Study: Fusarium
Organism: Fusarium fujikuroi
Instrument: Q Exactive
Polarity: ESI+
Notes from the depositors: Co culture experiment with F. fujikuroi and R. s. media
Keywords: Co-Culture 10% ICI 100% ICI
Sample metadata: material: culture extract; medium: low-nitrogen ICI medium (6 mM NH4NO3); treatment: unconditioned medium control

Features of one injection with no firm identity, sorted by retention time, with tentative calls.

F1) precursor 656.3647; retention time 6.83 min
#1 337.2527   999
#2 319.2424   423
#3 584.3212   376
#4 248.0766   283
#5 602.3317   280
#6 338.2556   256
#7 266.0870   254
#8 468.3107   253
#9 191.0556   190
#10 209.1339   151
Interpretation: Best ion formula, uncertain: C33H54NO12+. This ion alone may not settle the call.
Peak formulas, by exact mass: 191.0556: C7H11O6+ | 209.1339: C16H17+ | 248.0766: C9H14NO7+ | 266.0870: C9H16NO8+ | 319.2424: C24H31+ | 337.2527: C24H33O+ | 468.3107: C26H44O7+•

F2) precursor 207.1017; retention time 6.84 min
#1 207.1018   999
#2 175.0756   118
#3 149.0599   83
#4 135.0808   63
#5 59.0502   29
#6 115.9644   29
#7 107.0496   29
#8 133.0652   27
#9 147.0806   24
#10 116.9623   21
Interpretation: Mass differences fit CH4O to 175.0756, C2H4O2 to 147.0806. Candidate ion formulas, none certain: C12H15O3+ 0.66. If C12H15O3+: main product ions: 175.0756 C11H11O2+, 149.0599 C9H9O2+, 147.0806 C10H11O+, 135.0808 C9H11O+, 133.0652 C9H9O+, 107.0496 C7H7O+, 59.0502 C3H7O+.

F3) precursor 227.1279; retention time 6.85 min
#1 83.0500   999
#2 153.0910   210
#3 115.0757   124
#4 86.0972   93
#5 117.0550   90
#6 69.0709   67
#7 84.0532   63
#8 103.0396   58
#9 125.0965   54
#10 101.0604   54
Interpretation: Best ion formula, uncertain: C12H19O4+.
Peak formulas, by exact mass: 69.0709: C5H9+ (loss of C7H10O4) | 83.0500: C5H7O+ (loss of C7H12O3) | 101.0604: C5H9O2+ (loss of C7H10O2) | 103.0396: C4H7O3+ (loss of C8H12O) | 115.0757: C6H11O2+ (loss of C6H8O2) | 117.0550: C5H9O3+ (loss of C7H10O) | 125.0965: C8H13O+ (loss of C4H6O3) | 153.0910: C9H13O2+ (loss of C3H6O2)

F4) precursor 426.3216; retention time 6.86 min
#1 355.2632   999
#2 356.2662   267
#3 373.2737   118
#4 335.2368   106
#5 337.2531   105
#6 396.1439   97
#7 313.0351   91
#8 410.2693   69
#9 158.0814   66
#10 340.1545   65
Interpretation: Likely cholic acid, CC(CCC(=O)O)C1CCC2C3C(O)CC4CC(O)CCC4(C)C3CC(O)C12C or a close isomer (C24H40O5, [M+NH4]+).
Ranked candidates for C24H40O5 [M+NH4]+: cholic acid, CC(CCC(=O)O)C1CCC2C3C(O)CC4CC(O)CCC4(C)C3CC(O)C12C (0.21) | 1beta,3alpha,7alpha-Trihydroxy-5beta-cholan-24-oic Acid, CC(CCC(=O)O)C1CCC2C3C(O)CC4CC(O)CC(O)C4(C)C3CCC12C (0.07) | CC(CCC(=O)O)C1CC(O)C2C3CCC4CC(O)CCC4(C)C3C(O)CC12C (0.07) | avicholic acid, CC(CCC(=O)O)C1C(O)CC2C3C(O)CC4CC(O)CCC4(C)C3CCC21C (0.06) | CC(CCC(=O)O)C1(O)CCC2C3C(O)CC4CC(O)CCC4(C)C3CCC21C (0.04) | none of these (0.55)
Peak formulas, by exact mass: 158.0814: C7H12NO3+ | 337.2531: C24H33O+ (loss of H11NO4) | 355.2632: C24H35O2+ (loss of H9NO3) | 373.2737: C24H37O3+ (loss of 2 H2O + NH3)

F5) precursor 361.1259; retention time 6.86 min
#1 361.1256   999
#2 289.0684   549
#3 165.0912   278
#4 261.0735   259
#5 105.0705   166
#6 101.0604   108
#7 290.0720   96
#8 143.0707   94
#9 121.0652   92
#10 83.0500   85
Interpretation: By mass alone: 143.0707 C7H11O3+, 121.0652 C8H9O+, 105.0705 C8H9+, 101.0604 C5H9O2+, 83.0500 C5H7O+. Candidate ion formulas, none certain: C17H22NaO7+ 0.23.

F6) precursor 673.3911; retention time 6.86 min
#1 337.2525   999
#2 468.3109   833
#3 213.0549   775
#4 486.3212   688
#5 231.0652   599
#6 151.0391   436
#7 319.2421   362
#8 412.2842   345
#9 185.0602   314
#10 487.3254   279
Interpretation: No confident match or formula.

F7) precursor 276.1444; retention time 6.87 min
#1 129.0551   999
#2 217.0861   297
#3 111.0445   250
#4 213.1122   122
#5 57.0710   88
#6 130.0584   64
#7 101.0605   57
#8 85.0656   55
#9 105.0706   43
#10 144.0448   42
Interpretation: Candidate ion formulas, none certain: C12H22NO6+ 0.61. If C12H22NO6+: main product ions: 213.1122 C11H17O4+, 144.0448 C9H6NO+, 129.0551 C6H9O3+, 111.0445 C6H7O2+, 105.0706 C8H9+, 101.0605 C5H9O2+, 85.0656 C5H9O+, 57.0710 C4H9+.

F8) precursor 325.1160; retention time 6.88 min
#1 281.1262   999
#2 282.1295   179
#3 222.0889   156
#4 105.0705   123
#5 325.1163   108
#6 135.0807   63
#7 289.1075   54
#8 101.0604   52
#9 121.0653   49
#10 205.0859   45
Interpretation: Mass differences fit CO2 to 281.1262. By mass alone: 105.0705 C8H9+, 101.0604 C5H9O2+.

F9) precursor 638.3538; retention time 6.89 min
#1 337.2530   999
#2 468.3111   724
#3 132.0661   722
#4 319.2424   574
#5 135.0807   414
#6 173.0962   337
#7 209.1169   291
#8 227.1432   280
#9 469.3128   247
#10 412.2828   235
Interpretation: Best ion formula, uncertain: C33H52NO11+.
Peak formulas, by exact mass: 132.0661: C5H10NO3+ | 135.0807: C9H11O+ | 173.0962: C12H13O+ | 209.1169: C12H17O3+ | 227.1432: C16H19O+ | 319.2424: C24H31+ | 337.2530: C24H33O+ | 412.2828: C23H40O6+• | 468.3111: C29H42NO4+ (loss of C4H10O7)

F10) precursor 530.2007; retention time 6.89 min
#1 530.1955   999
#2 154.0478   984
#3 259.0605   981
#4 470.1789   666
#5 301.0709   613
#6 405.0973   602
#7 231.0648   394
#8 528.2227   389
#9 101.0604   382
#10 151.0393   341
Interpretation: By mass alone: 101.0604 C5H9O2+.

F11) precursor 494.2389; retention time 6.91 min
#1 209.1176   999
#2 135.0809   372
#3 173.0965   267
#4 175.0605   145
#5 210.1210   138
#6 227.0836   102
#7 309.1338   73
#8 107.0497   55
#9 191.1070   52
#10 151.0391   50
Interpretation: By mass alone: 135.0809 C9H11O+, 107.0497 C7H7O+.

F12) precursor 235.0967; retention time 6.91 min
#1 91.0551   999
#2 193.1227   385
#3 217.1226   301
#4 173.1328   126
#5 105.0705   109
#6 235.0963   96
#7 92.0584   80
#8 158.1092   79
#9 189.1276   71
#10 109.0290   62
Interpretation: Ion C13H15O4+, likely [M+H]+ of C13H14O4; structure open. This scan alone may not settle the call.
Peak formulas, by exact mass: 91.0551: C7H7+ (loss of C6H8O4) | 105.0705: C8H9+ (loss of C5H6O4) | 109.0290: C6H5O2+ (loss of C7H10O2) | 235.0963: C13H15O4+ (precursor)

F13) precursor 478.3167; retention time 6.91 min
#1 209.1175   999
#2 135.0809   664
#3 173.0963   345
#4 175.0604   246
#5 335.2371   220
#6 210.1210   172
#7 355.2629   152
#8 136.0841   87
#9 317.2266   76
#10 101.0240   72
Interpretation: Best ion formula, uncertain: C27H44NO6+. This ion alone may not settle the call.
Peak formulas, by exact mass: 101.0240: C4H5O3+ | 135.0809: C9H11O+ | 173.0963: C12H13O+ | 175.0604: C7H11O5+ | 209.1175: C12H17O3+ | 317.2266: C24H29+ (loss of C3H15NO6) | 335.2371: C24H31O+ (loss of C3H13NO5) | 355.2629: C24H35O2+ (loss of C3H9NO4)

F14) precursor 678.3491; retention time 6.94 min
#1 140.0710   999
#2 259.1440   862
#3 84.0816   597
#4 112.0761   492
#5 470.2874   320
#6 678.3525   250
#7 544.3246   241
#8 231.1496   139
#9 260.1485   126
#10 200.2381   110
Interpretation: By mass alone: 140.0710 C7H10NO2+, 112.0761 C6H10NO+, 84.0816 C5H10N+. Commonly read as 84.0816 (lysine or pipecolate immonium), though other structures fit.

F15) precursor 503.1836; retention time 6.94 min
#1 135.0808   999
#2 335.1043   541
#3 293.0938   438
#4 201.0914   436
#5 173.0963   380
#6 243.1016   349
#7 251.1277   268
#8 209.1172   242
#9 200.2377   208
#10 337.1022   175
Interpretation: By mass alone: 135.0808 C9H11O+. Candidate ion formulas, none certain: C25H31N2O7S+ 0.18.
